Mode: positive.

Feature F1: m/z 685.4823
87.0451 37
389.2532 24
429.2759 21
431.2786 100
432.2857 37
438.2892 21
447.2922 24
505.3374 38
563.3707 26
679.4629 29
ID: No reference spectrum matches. Formula: undetermined. Fragments with one fitting formula: 87.0451 C4H7O2+. Retention 586 s.

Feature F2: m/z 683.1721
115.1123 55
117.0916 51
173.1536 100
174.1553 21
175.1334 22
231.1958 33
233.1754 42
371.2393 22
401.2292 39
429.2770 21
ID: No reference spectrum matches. Formula: undetermined. Fragments with one fitting formula: 117.0916 C6H13O2+, 115.1123 C7H15O+. Retention 538 s.

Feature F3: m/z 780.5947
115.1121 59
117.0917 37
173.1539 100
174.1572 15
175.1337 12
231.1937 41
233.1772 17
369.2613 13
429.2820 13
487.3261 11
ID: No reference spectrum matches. Formula: undetermined. Fragments with one fitting formula: 117.0917 C6H13O2+, 115.1121 C7H15O+. Retention 567 s.

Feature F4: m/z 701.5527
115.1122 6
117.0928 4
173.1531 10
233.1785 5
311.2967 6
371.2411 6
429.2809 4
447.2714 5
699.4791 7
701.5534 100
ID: Best ion formula, uncertain: C38H78NaO9+. This ion alone may not settle the call. Retention 565 s.

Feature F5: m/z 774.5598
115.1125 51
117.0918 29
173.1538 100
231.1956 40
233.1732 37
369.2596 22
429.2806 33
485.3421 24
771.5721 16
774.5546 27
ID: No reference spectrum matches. Formula: undetermined. Fragments with one fitting formula: 117.0918 C6H13O2+, 115.1125 C7H15O+. Retention 568 s.

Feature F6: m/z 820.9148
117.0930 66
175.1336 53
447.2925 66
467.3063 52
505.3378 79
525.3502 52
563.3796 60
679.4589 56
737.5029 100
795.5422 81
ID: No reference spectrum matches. Formula: undetermined. Retention 584 s.

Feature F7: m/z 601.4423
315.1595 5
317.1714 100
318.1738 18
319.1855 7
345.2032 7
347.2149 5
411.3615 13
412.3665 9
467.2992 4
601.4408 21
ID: Best ion formula, uncertain: C37H61O6+. A better scan would help confirm this. Some main peaks are unassigned, so the spectrum may be mixed. Retention 541 s.

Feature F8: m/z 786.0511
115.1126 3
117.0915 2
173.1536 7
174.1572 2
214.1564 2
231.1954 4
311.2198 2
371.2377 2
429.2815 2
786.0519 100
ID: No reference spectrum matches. Formula: undetermined. Fragments with one fitting formula: 117.0915 C6H13O2+, 115.1126 C7H15O+. Retention 567 s.

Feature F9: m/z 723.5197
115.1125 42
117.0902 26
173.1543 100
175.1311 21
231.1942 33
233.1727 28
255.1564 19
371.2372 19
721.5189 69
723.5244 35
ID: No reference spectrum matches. Formula: undetermined. Fragments with one fitting formula: 173.1543 C10H21O2+, 115.1125 C7H15O+. Retention 538 s.

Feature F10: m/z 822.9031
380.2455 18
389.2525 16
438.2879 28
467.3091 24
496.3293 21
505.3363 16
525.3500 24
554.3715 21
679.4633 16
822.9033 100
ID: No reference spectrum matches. Formula: undetermined. Retention 559 s.

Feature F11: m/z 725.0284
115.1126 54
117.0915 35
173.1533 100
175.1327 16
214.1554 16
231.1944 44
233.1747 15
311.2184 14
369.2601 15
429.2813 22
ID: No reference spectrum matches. Formula: undetermined. Fragments with one fitting formula: 117.0915 C6H13O2+, 115.1126 C7H15O+. Retention 547 s.

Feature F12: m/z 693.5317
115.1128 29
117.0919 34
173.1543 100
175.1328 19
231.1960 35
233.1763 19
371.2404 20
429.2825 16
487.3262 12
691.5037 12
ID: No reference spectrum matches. Formula: undetermined. Fragments with one fitting formula: 173.1543 C10H21O2+, 117.0919 C6H13O2+, 115.1128 C7H15O+. Retention 536 s.

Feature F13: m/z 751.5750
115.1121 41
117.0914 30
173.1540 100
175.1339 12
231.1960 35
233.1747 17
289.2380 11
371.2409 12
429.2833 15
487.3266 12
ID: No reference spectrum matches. Ranked ion formulas (unconfirmed): C44H79O9+ (score 0.26, explains 92%). Fragments with one fitting formula: 117.0914 C6H13O2+, 115.1121 C7H15O+. Retention 557 s.

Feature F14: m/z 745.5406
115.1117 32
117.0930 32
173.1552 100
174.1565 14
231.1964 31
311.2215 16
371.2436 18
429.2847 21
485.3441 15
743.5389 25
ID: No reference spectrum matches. Formula: undetermined. Retention 558 s.

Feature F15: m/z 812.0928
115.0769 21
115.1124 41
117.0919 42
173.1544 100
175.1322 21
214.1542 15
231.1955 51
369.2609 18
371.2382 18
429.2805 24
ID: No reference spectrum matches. Formula: undetermined. Fragments with one fitting formula: 173.1544 C10H21O2+, 117.0919 C6H13O2+, 115.1124 C7H15O+. Retention 576 s.

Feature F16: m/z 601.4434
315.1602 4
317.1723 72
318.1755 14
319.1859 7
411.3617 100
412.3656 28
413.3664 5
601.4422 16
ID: Best ion formula, uncertain: C37H61O6+. A better scan would help confirm this. Retention 544 s.

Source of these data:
Sample origin: Homo sapiens
Acquired on: maXis
Study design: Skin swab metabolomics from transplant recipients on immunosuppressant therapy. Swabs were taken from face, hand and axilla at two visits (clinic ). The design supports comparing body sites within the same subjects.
Sample metadata: extract: methanol 100%; clinical group: transplant recipients, chronic illness; side: Right; material: hand skin swab; treatment: immunosuppressant therapy after organ transplant; time: clinic visit; method: reverse phase C18, ESI positive, maXis Impact HD
Project: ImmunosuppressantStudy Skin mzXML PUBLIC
